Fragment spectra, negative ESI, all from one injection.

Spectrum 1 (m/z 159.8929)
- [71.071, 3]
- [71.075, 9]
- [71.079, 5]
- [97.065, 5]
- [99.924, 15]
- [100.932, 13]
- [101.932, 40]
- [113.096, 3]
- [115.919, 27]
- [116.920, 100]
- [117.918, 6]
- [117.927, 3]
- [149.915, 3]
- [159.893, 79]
Likely inorganic or metal-containing ion. The spectrum may be mixed. It comes off at 1823 s. Collision energy 21.5.

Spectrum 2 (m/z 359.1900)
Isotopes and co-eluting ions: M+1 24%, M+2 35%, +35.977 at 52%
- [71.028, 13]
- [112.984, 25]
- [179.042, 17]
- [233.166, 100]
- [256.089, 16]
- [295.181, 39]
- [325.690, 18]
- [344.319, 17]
Formula candidates: C21H28ClN2O- (score 0.78, explains 49%). If right, neutral C21H29ClN2O, [M-H]-. If C21H28ClN2O-: main product ions: 295.181 C19H23N2O-, 256.089 C16H15ClN-, 233.166 C14H21N2O-. It comes off at 1824 s. Collision energy 21.5.

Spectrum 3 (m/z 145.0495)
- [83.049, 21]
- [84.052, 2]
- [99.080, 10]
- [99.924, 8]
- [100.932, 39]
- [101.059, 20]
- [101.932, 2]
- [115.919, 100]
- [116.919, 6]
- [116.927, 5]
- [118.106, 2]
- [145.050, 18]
Likely inorganic or metal-containing ion. The spectrum may be mixed. It comes off at 1837 s. Collision energy 21.5.

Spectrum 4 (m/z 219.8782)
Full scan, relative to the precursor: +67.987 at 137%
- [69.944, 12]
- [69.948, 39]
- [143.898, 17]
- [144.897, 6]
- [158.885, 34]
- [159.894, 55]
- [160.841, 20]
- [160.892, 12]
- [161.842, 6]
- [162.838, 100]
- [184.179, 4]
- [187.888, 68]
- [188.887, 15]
Likely inorganic or metal-containing ion. It comes off at 1828 s. Collision energy 21.5.

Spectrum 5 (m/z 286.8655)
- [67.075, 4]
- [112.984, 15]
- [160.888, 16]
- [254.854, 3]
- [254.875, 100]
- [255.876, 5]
Likely inorganic or metal-containing ion. This scan alone may not settle the call. It comes off at 1831 s. Collision energy 21.5.

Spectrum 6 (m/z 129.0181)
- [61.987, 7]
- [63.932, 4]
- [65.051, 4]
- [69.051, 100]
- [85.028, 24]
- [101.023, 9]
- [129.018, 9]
Likely inorganic or metal-containing ion. This scan alone may not settle the call. The spectrum may be mixed. It comes off at 1823 s. Collision energy 21.5.

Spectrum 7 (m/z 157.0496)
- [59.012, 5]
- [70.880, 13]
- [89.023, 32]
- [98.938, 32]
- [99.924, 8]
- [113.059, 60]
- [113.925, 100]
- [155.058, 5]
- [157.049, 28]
Likely inorganic or metal-containing ion. This scan alone may not settle the call. The spectrum may be mixed. It comes off at 1837 s. Collision energy 21.5.

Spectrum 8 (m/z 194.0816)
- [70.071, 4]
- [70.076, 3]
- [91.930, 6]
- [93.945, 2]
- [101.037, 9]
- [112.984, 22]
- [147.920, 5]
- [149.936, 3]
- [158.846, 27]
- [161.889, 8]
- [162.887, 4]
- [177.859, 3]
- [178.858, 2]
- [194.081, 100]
Likely inorganic or metal-containing ion. This scan alone may not settle the call. The spectrum may be mixed. It comes off at 1830 s. Collision energy 21.5.

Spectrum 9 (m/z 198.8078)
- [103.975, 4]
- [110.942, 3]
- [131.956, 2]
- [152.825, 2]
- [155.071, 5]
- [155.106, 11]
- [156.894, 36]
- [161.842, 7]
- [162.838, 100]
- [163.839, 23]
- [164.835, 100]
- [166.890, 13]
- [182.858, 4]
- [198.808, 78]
Likely inorganic or metal-containing ion. The spectrum may be mixed. It comes off at 1832 s. Collision energy 21.5.

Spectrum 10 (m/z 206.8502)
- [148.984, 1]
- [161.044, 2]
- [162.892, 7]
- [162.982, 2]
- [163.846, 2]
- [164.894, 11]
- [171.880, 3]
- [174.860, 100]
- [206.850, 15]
Likely inorganic or metal-containing ion. The spectrum may be mixed. It comes off at 1836 s. Collision energy 21.5.

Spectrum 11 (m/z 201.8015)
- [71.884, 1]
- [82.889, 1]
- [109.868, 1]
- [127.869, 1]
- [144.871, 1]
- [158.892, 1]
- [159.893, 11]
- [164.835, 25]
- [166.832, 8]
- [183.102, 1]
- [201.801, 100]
Likely inorganic or metal-containing ion. It comes off at 1835 s. Collision energy 21.5.

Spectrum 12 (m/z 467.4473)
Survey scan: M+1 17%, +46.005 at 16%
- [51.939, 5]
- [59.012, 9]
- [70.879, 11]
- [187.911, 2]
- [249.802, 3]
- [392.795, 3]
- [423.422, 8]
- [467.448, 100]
Ion formula probably C30H59O3-. It comes off at 1825 s. Collision energy 21.5.

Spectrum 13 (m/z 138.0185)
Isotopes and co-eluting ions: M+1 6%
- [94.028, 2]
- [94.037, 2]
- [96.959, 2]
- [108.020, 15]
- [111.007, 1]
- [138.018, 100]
Likely inorganic or metal-containing ion. This scan alone may not settle the call. It comes off at 1825 s. Collision energy 21.5.

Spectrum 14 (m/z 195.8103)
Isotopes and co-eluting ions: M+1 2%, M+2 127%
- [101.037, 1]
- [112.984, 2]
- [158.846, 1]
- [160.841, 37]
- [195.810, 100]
Likely inorganic or metal-containing ion. It comes off at 1838 s. Collision energy 21.5.

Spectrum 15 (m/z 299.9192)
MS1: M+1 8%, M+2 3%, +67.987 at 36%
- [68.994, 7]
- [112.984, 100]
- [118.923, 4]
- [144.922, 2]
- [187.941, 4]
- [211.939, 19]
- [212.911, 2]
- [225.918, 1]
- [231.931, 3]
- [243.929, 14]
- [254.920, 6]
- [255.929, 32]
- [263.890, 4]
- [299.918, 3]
Likely inorganic or metal-containing ion. It comes off at 1835 s. Collision energy 21.5.

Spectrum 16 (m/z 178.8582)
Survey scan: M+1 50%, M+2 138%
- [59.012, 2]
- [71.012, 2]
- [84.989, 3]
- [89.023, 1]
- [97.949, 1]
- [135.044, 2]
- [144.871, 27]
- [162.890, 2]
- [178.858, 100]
Likely inorganic or metal-containing ion. This scan alone may not settle the call. It comes off at 1831 s. Collision energy 21.5.

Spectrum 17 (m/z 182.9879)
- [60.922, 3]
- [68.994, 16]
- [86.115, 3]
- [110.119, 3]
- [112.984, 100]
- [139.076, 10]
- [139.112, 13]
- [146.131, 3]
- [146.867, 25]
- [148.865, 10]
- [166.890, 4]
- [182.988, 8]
Likely inorganic or metal-containing ion. This scan alone may not settle the call. The spectrum may be mixed. It comes off at 1828 s. Collision energy 21.5.

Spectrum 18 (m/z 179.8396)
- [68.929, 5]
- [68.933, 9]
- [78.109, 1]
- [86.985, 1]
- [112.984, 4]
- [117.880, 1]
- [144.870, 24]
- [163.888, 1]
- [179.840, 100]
Likely inorganic or metal-containing ion. It comes off at 1840 s. Collision energy 21.5.

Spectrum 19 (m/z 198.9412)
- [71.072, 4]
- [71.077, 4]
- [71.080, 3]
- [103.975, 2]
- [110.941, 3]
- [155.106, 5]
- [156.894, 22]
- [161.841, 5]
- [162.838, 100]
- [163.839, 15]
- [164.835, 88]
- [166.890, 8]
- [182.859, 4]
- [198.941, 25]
Likely inorganic or metal-containing ion. The spectrum may be mixed. It comes off at 1839 s. Collision energy 21.5.

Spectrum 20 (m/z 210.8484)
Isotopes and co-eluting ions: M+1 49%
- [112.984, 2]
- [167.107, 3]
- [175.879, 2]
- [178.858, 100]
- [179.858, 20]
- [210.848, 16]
Likely inorganic or metal-containing ion. It comes off at 1835 s. Collision energy 21.5.

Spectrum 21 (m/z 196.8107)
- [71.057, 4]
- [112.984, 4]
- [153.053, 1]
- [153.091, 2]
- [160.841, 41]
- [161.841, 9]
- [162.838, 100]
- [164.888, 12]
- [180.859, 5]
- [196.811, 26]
Likely inorganic or metal-containing ion. The spectrum may be mixed. It comes off at 1833 s. Collision energy 21.5.

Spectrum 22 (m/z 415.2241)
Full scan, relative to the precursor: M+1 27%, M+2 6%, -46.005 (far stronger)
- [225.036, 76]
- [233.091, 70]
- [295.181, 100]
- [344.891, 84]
Ion formula probably C23H31N2O5-. It comes off at 1832 s. Collision energy 21.5.

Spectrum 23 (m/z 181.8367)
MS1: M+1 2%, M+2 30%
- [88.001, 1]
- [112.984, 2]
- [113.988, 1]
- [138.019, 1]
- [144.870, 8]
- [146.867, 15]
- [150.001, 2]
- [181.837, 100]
Likely inorganic or metal-containing ion. It comes off at 1829 s. Collision energy 21.5.

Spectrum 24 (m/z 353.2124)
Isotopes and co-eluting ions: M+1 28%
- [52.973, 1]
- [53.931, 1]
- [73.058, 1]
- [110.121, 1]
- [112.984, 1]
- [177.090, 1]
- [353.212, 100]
Ion formula probably C23H29O3-. This scan alone may not settle the call. It comes off at 1837 s. Collision energy 21.5.

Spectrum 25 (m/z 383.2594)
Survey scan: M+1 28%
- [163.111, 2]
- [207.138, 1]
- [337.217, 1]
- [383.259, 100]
Composition C25H35O3-; not identified further. This scan alone may not settle the call. It comes off at 1827 s. Collision energy 21.5.

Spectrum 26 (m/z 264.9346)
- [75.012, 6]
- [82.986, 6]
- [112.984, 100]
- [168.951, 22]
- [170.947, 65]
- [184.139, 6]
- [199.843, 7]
Likely inorganic or metal-containing ion. It comes off at 1830 s. Collision energy 21.5.

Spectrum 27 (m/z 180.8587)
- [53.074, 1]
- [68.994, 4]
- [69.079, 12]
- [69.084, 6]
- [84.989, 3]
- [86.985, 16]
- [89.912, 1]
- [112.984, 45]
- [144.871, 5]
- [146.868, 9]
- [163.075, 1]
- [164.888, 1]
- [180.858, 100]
Likely inorganic or metal-containing ion. The spectrum may be mixed. It comes off at 1824 s. Collision energy 21.5.

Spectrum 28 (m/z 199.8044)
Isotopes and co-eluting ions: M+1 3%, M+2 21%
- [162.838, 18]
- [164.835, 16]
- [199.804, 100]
Likely inorganic or metal-containing ion. This scan alone may not settle the call. It comes off at 1835 s. Collision energy 21.5.

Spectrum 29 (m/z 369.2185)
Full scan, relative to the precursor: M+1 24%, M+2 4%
- [112.984, 5]
- [232.986, 4]
- [233.166, 67] "C14H21N2O- (loss of C8H8O2)"
- [268.109, 4]
- [274.272, 5]
- [278.861, 4]
- [295.182, 100] "C19H23N2O- (loss of C3H6O2)"
Ion formula probably C22H29N2O3-. This scan alone may not settle the call. It comes off at 1827 s. Collision energy 21.5.

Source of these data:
Species: Solanum lycopersicum
MS platform: Thermo Q Exactive Plus Orbitrap
Study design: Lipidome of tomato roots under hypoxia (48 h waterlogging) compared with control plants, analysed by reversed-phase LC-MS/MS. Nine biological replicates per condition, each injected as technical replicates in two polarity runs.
This injection: treatment: hypoxia (48 h waterlogging); material: roots; method: C30 reversed phase, negative mode; extract: isopropanol/chloroform/methanol lipid extraction; strain: Moneymaker
Title: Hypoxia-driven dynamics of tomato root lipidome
